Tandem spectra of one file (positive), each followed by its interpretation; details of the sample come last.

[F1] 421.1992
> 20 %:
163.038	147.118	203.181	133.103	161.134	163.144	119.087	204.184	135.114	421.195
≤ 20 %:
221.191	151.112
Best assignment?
Ion formula probably C24H30NaO5+. It comes off at 5.6 min.

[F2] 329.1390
> 20 %:
147.044 [C9H7O2+]	137.060 [C8H9O2+]
≤ 20 %:
148.046	179.071 [C10H11O3+]	133.029	119.048 [C8H7O+]	311.128 [C19H19O4+]	187.077	151.073	296.101	145.065 [C10H9O+]	205.086 [C12H13O3+]	272.106	219.081 [C16H11O+]	177.090 [C11H13O2+]
Annotation?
Ion formula C19H21O5+; adduct and structure open. (p = 0.96). It comes off at 3.3 min.
Structure candidates, most likely first: 1-hydroxy-1,5-bis(4-hydroxy-3-methoxyphenyl)pentan-3-one, COc1cc(CCC(=O)CC(O)c2ccc(O)c(OC)c2)ccc1O as [M+H-H2O]+ (21%) | COc1cc(CCCOC(=O)C=Cc2ccc(O)cc2)ccc1O as [M+H]+ (3%) | not listed (76%)

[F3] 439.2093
> 20 %:
439.209 [precursor]
≤ 20 %:
437.194	275.161 [C15H24NaO3+]	163.038	215.141 [C13H20NaO+]	395.181 [C22H28NaO5+]	276.164	173.096 [C12H13O+]	187.147 [C14H19+]	297.111	185.019	377.175	378.180 [C22H27NaO4+•]	173.131 [C13H17+]	233.153 [C15H21O2+]	175.039 [C10H7O3+]	121.101 [C9H13+]	145.100	349.183	135.118	164.043	188.150	165.087	107.086 [C8H11+]	396.186
Best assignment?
C24H32NaO6+; most likely C24H32O6 as [M+Na]+. No structure assigned. (p = 0.83). It comes off at 6.3 min.

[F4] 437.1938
> 20 %:
163.040	194.128	437.192 [precursor]	201.017 [C9H6NaO4+]
≤ 20 %:
335.159	261.178	147.117 [C11H15+]	159.117 [C12H15+]	226.114	254.143	145.103	435.180	217.158 [C15H21O+]	416.172	133.100 [C10H13+]	119.088	131.087	435.139	201.165	263.145	310.179	416.675	344.666	175.038 [C8H8NaO3+]	130.078	245.136 [C10H22NaO5+]	107.087	275.166	291.129	121.102 [C9H13+]	159.043 [C8H8NaO2+]
Annotation?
Ion formula probably C24H30NaO6+. (p = 0.54). It comes off at 5.8 min.

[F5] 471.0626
> 20 %:
247.026	110.988 [C5H2ClN+•]	126.011 [C6H5ClN+]
≤ 20 %:
249.021	248.028	104.983	175.022	85.980
Identity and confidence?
Ion formula probably C22H17Cl2N4O4+. (p = 0.63). It comes off at 5.2 min.

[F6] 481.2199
> 20 %:
481.220 [precursor]	251.124 [C12H20NaO4+]	421.197 [C24H30NaO5+]
≤ 20 %:
185.021 [C9H6NaO3+]	419.181 [C24H28NaO5+]	479.205	319.187 [C17H28NaO4+]	351.122 [C19H20NaO5+]	252.134	193.118	422.203	167.069 [C9H11O3+]	191.102	109.062 [C5H10NaO+]	320.196	259.167 [C15H24NaO2+]	301.176 [C17H26NaO3+]	420.184	253.084 [C14H14NaO3+]	337.133	319.126	260.169	209.114 [C10H18NaO3+]	193.084 [C9H14NaO3+]	184.014	192.111	423.207	253.136	352.128	163.039	241.161	186.027	203.031 [C9H8NaO4+]
Best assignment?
C26H34NaO7+; most likely C26H34O7 as [M+Na]+. No structure assigned. (p = 0.81). It comes off at 5.8 min.
Structure candidates for C26H34O7 [M+Na]+, most likely first: CC(=O)OC(CCC(C)=CC(O)CC(C)=CCOc1ccc2ccc(=O)oc2c1)C(C)(C)O (in silico) (11%) | CC(=O)OC(CCC(C)(C)O)C(C)=CC(O)CC(C)=CCOc1ccc2ccc(=O)oc2c1 (3%) | not listed (86%)

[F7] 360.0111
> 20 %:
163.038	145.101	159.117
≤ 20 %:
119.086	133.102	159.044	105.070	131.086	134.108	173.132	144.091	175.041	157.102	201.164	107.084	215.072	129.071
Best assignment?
Fragments with one fitting formula: 159.117 C12H15+, 157.102 C12H13+, 145.101 C11H13+, 133.102 C10H13+, 131.086 C10H11+, 119.086 C9H11+, 105.070 C8H9+. Formula candidates: C13H16BrClN3O2+, score 0.13. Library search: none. It comes off at 6.0 min.

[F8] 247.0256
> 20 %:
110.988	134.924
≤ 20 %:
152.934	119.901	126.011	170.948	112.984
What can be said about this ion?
Likely inorganic or metal-containing ion. (p = 0.80). It comes off at 5.2 min.

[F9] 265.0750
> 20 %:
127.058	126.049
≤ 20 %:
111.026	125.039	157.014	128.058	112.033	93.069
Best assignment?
Formula candidates: C11H13N4O2S+, score 0.67; C10H17O6S+, score 0.12. If right, neutral C11H12N4O2S, [M+H]+. Assuming C11H13N4O2S+: assigned ions: 127.058 C7H11S+, 111.026 C6H7S+, 93.069 C7H9+. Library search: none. It comes off at 6.1 min.

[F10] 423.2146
> 20 %:
423.215 [precursor]	185.021 [C9H6NaO3+]
≤ 20 %:
257.154 [C17H21O2+]	421.199	405.206 [C24H30NaO4+]
Annotation?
[M+Na]+ of C24H32O5; a weak lead is CC1(O)CCC2C(C)(C)C(O)CCC2(C)C1COc1ccc2ccc(=O)oc2c1 or something close to it. (p = 0.53). It comes off at 5.7 min.
Structure candidates for C24H32O5 [M+Na]+, most likely first: CC1(O)CCC2C(C)(C)C(O)CCC2(C)C1COc1ccc2ccc(=O)oc2c1 (12%) | not listed (88%)

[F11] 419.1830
> 20 %:
215.071 [C13H11O3+]	163.039	187.075 [C12H11O2+]
≤ 20 %:
259.096 [C15H15O4+]	159.044 [C10H7O2+]	419.184 [precursor]	216.074	417.170	175.039 [C10H7O3+]	260.098	173.024
Best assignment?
Ion formula probably C24H28NaO5+. This ion alone may not settle the call. (p = 0.82). It comes off at 6.3 min.

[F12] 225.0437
> 20 %:
87.027 [C4H7S+]	104.983 [C3H5S2+]
≤ 20 %:
89.006 [C3H5OS+]	104.029
Annotation?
Ion formula probably C8H17OS3+. Likely class: Sulfoxides. (p = 0.65). It comes off at 5.2 min.
Structure candidates for C8H16OS3 [M+H]+, most likely first: Foetisulfide A, CCC(C)SSCC=C[S+](C)[O-] (43%) | not listed (57%)

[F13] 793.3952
> 20 %:
397.202 [C24H29O5+]	217.159 [C15H21O+]	379.191 [C24H27O4+]	398.205	163.039	189.164 [C14H21+]	380.194	199.148 [C15H19+]
≤ 20 %:
218.162	361.181 [C24H25O3+]	135.080 [C9H11O+]	283.096 [C17H15O4+]	111.080 [C7H11O+]	200.152	123.117 [C9H15+]	399.207
What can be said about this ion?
Ion formula probably C48H57O10+. This ion alone may not settle the call. (p = 0.82). It comes off at 5.8 min.

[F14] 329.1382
> 20 %:
137.059 [C8H9O2+]
≤ 20 %:
147.043 [C9H7O2+]	131.049 [C9H7O+]	138.062	149.059 [C9H9O2+]	177.088
Which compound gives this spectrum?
Ion formula probably C19H21O5+. (p = 0.72). It comes off at 4.2 min.

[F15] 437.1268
> 20 %:
437.126 [precursor]	305.084 [C10H18NaO9+]
≤ 20 %:
231.048	419.117 [C15H24NaO12+]	287.073 [C10H16NaO8+]	213.037 [C7H10NaO6+]	231.083 [C8H16NaO6+]	306.086	227.046	420.119	236.055	161.029	251.060	173.039	155.030 [C5H8NaO4+]	189.006	162.034
What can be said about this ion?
Ion formula probably C15H26NaO13+. Likely class: Organooxygen compounds. (p = 0.84). It comes off at 0.3 min.

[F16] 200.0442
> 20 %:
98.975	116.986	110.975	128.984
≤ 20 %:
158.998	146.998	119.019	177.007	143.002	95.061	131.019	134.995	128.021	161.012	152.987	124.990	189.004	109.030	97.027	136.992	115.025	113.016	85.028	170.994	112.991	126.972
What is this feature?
Likely calcium adduct ion: CaC4H13N2O3Na+. (p = 0.69). It comes off at 0.2 min.

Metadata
Source given for the study: food metagenome
Acquired on: maXis
Preparation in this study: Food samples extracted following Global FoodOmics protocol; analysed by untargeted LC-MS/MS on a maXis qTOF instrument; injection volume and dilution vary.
Method: dilution 10x
Material: hing powder
Data set: GFOP - subsets - Qemistree
